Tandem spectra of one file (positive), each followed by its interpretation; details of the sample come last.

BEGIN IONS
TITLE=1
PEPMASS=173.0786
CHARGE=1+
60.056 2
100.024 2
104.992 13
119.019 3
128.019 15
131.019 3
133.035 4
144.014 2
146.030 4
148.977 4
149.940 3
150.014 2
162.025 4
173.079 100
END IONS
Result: Best ion formula, uncertain: C6H14NaO4+. A better scan would help confirm this. tR 0.2 min.

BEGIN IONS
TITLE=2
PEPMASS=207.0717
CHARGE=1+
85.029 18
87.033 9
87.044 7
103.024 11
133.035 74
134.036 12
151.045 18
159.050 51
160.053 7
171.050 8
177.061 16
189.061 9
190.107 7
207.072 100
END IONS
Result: Precursor loses H2O to 189.061, CH2O to 177.061, 2 H2O to 171.050. tR 0.3 min.

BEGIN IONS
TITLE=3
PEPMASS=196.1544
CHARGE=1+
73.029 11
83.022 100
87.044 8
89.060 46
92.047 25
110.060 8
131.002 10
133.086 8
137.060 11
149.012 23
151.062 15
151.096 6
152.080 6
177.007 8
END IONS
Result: The ion is C8H22NO4+. A better scan would help confirm this. tR 0.4 min.

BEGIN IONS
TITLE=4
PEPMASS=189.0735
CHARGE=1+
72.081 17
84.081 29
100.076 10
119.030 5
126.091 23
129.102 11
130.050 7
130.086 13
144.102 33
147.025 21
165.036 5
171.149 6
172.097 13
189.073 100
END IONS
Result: Fragments with one fitting formula: 130.050 C5H8NO3+, 84.081 C5H10N+. Often a marker: 84.081 (lysine or pipecolate immonium); isomers are possible. tR 0.3 min.

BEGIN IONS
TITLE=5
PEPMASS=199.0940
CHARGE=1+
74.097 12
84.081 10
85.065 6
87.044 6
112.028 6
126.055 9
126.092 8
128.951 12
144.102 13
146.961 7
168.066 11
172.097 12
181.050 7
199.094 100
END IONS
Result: Fragments with one fitting formula: 87.044 C4H7O2+. tR 0.5 min.

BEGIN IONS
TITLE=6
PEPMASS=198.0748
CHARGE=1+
74.097 8
87.044 20 C4H7O2+
95.049 5 C6H7O+
112.028 10
112.039 22 C5H6NO2+ loss of C4H6O2
114.066 15
126.055 10 C6H8NO2+ loss of C3H4O2
137.060 9 C8H9O2+ loss of CH3NO2
139.038 5 C7H7O3+ loss of C2H5NO
149.012 5
152.071 6 C8H10NO2+ loss of CH2O2
174.991 7
181.049 5 C9H9O4+ loss of NH3
198.076 100 precursor
END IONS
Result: Ion C9H12NO4+, likely [M+H]+ of C9H11NO4; structure open. tR 0.4 min.

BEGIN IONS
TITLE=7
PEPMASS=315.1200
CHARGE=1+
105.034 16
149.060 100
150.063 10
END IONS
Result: Tentative formulas, best first: C13H19N2O7+ (score 0.23, explains 100%). tR 0.4 min.

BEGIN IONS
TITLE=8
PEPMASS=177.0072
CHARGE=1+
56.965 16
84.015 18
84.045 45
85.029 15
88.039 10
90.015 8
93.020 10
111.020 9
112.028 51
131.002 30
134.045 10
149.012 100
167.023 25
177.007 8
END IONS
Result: Likely metal adduct ion. tR 0.3 min.

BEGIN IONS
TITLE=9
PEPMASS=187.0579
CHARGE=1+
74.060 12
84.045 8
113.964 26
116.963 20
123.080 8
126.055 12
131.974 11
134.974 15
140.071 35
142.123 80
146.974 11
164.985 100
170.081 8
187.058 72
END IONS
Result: Fragments with one fitting formula: 84.045 C4H6NO+. tR 0.4 min.

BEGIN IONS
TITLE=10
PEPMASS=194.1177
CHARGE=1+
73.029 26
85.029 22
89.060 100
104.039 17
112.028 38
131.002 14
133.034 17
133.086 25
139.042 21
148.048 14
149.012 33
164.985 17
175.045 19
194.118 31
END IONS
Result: Best ion formula, uncertain: C11H16NO2+. Much of the strong signal is not assigned to this ion. tR 0.3 min.

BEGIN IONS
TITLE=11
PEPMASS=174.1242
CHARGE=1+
57.045 10 C2H5N2+
70.065 7 C4H8N+
71.061 14 C3H7N2+
86.060 4 C4H8NO+ loss of C3H8N2O
86.097 8 C5H12N+ loss of C2H4N2O2
87.044 25 C4H7O2+ loss of C3H9N3
88.087 3 C3H10N3+ loss of C4H6O2
97.065 5 C6H9O+ loss of CH7N3O
104.071 12 C4H10NO2+ loss of C3H6N2
113.071 6 C5H9N2O+ loss of C2H7NO
115.075 3 C6H11O2+ loss of CH5N3
128.107 8
143.082 5 C6H11N2O2+ loss of CH5N
174.124 100 precursor
END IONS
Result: Ion C7H16N3O2+, likely [M+H]+ of C7H15N3O2; structure open. tR 0.4 min.
Possible structures for C7H15N3O2 [M+H]+ (probability): CN=C(NC)NCCCC(=O)O (in silico), p=22%; not listed, p=78%

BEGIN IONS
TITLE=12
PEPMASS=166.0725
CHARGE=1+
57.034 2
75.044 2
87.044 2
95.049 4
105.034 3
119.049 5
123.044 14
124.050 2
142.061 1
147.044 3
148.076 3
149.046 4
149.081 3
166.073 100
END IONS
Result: Best ion formula, uncertain: C6H8N5O+. tR 0.4 min.

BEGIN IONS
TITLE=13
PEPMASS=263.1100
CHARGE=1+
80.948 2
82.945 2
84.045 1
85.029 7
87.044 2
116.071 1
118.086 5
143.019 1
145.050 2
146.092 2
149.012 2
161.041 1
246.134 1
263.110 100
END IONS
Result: Fragments with one fitting formula: 118.086 C5H12NO2+, 116.071 C5H10NO2+, 87.044 C4H7O2+, 85.029 C4H5O2+, 84.045 C4H6NO+. Often a marker: 84.045 (glutamate or glutamine fragment); isomers are possible. tR 0.3 min.

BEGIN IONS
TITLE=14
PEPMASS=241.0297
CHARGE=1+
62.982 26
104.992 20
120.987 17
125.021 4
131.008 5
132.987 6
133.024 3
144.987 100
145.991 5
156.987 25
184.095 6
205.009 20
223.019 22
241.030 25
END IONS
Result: Precursor loses H2O to 223.019, 2 H2O to 205.009. Tentative formulas, best first: C7H14O5PS+ (score 0.11, explains 73%). tR 0.3 min.

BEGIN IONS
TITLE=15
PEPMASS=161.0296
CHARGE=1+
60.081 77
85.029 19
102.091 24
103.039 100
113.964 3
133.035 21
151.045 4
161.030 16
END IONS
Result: Reads as magnesium adduct ion (MgC4H9O5+). A better scan would help confirm this. tR 0.2 min.

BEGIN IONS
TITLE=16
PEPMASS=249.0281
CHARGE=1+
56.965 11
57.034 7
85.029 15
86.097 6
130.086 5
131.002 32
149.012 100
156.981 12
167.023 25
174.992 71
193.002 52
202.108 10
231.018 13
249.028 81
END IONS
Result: Likely metal adduct ion. tR 0.4 min.

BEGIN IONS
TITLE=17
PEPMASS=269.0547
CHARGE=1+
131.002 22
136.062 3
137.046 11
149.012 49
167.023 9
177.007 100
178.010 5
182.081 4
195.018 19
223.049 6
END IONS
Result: Likely metal adduct ion. tR 0.5 min.

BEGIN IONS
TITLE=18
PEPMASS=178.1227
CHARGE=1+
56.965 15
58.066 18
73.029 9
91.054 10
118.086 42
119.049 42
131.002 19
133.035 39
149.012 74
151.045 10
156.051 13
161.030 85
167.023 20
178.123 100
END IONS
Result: Best ion formula, uncertain: C11H16NO+. Much of the strong signal is not assigned to this ion. tR 0.2 min.

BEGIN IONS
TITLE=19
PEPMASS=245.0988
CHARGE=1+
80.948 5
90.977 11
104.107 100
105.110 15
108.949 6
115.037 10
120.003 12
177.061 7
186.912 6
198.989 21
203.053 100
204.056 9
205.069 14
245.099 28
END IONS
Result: Best ion formula, uncertain: C9H18NaO6+. A better scan would help confirm this. tR 0.3 min.

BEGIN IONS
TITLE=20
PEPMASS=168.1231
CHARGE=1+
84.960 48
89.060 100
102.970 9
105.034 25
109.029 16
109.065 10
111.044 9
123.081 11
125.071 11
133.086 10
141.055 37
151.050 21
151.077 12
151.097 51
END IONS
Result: [M+NH4]+ of C6H14O4; best candidate, uncertain: Triethylene glycol, OCCOCCOCCO. tR 0.5 min.

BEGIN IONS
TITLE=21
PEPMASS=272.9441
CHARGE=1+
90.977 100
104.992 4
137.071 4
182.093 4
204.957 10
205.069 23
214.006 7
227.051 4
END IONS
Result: Likely inorganic or metal-containing ion. A better scan would help confirm this. tR 0.3 min.

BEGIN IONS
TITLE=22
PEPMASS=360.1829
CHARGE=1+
85.029 32 C4H5O2+
86.097 12
97.028 10 C5H5O2+
105.034 32 C7H5O+
121.065 27 C8H9O+
127.039 24 C6H7O3+
132.102 17
138.091 16
145.049 24 C6H9O4+
149.060 9 C9H9O2+
163.076 100 C10H11O2+
164.079 9
195.085 20
229.019 10
END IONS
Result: Tentatively Di(propylene glycol) dibenzoate, CC(COCC(C)OC(=O)c1ccccc1)OC(=O)c1ccccc1 or a related isomer (C20H22O5, [M+NH4]+). A better scan would help confirm this. tR 0.4 min.
Possible structures for C20H22O5 [M+NH4]+ (probability): Di(propylene glycol) dibenzoate, CC(COCC(C)OC(=O)c1ccccc1)OC(=O)c1ccccc1, p=26%; 2-(2-benzoyloxypropoxy)propyl benzoate, CC(COC(=O)c1ccccc1)OCC(C)OC(=O)c1ccccc1, p=13%; 2-(1-benzoyloxypropan-2-yloxy)propyl benzoate, CC(COC(=O)c1ccccc1)OC(C)COC(=O)c1ccccc1, p=7%; 3-(3-benzoyloxypropoxy)propyl benzoate, O=C(OCCCOCCCOC(=O)c1ccccc1)c1ccccc1, p=4%; not listed, p=50%

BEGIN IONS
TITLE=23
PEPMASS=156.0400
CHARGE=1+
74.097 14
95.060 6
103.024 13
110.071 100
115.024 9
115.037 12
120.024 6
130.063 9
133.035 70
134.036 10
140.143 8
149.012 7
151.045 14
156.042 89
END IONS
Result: No confident match or formula. tR 0.2 min.

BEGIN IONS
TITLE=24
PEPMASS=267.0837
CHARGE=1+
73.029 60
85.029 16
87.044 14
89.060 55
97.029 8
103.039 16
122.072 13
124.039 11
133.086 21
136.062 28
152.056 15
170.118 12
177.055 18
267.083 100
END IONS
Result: Fragments with one fitting formula: 103.039 C4H7O3+, 89.060 C4H9O2+, 87.044 C4H7O2+, 85.029 C4H5O2+, 73.029 C3H5O2+. Often a marker: 89.060 (polyethylene glycol unit); isomers are possible. tR 0.5 min.

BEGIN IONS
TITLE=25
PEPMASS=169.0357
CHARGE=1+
98.035 2 C3H4N3O+ loss of C2HNO2
99.019 2 C3H3N2O2+ loss of C2H2N2O
100.076 4
112.028 2
124.039 2
126.030 15 C4H4N3O2+ loss of HNCO
126.055 10
141.041 21 C4H5N4O2+ loss of CO
142.097 2
146.974 2
150.055 4
152.009 6
152.071 5
169.036 100 precursor
END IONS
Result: [M+H]+ of C5H4N4O3; best candidate, uncertain: Uric acid, O=c1[nH]c(=O)c2[nH]c(O)nc2[nH]1. tR 0.4 min.
Possible structures for C5H4N4O3 [M+H]+ (probability): Uric acid, O=c1[nH]c(=O)c2[nH]c(O)nc2[nH]1, p=51%; 2,4-dihydro-1H-pyrazolo[4,3-d]pyrimidine-3,5,7-trione, O=c1[nH]c(=O)c2[nH][nH]c(=O)c2[nH]1, p=4%; not listed, p=45%

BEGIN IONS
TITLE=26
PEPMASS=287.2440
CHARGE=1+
100.076 100 C5H10NO+ (piece *CCCNC(C)=O)
101.079 4
112.896 4
118.086 5 C5H12NO2+
171.149 96 C9H19N2O+ (piece *CCCCNCCCNC(C)=O)
172.153 10
269.234 5 C14H29N4O+ loss of H2O
287.244 25 precursor
END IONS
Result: [M+H]+ of C14H30N4O2, probably N1,N12-Diacetylspermine, CC(=O)NCCCNCCCCNCCCNC(C)=O. tR 0.3 min.
Possible structures for C14H30N4O2 [M+H]+ (probability): N1,N12-Diacetylspermine, CC(=O)NCCCNCCCCNCCCNC(C)=O, p=72%; not listed, p=28%

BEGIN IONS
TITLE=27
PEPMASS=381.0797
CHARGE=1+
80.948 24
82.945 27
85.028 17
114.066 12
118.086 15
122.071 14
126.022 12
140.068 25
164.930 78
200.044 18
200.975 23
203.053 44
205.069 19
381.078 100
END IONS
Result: Best ion formula, uncertain: C15H18NaO10+. A better scan would help confirm this. tR 0.3 min.

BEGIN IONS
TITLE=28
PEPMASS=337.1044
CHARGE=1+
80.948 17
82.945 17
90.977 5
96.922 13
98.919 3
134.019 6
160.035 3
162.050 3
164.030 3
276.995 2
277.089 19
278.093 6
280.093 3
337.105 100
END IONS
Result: Best ion formula, uncertain: C18H18NaO5+. This ion alone may not settle the call. tR 0.3 min.

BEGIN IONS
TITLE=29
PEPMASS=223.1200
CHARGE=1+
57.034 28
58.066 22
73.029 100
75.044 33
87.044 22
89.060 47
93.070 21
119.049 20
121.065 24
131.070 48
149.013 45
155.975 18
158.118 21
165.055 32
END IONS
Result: Fragments with one fitting formula: 93.070 C7H9+, 89.060 C4H9O2+, 87.044 C4H7O2+, 75.044 C3H7O2+, 73.029 C3H5O2+, 58.066 C3H8N+, 57.034 C3H5O+. Often a marker: 89.060 (polyethylene glycol unit); isomers are possible. tR 0.5 min.

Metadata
Species: Homo sapiens
Mass spectrometer: Q Exactive
Study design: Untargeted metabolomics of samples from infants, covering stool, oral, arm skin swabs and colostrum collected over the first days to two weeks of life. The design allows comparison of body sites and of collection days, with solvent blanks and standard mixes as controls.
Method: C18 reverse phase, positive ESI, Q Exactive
Extract: ethanol-water (9:1)
Material: feces
Time: day 4
Tags: SEED, untargeted metabolomics, fecal
Accession: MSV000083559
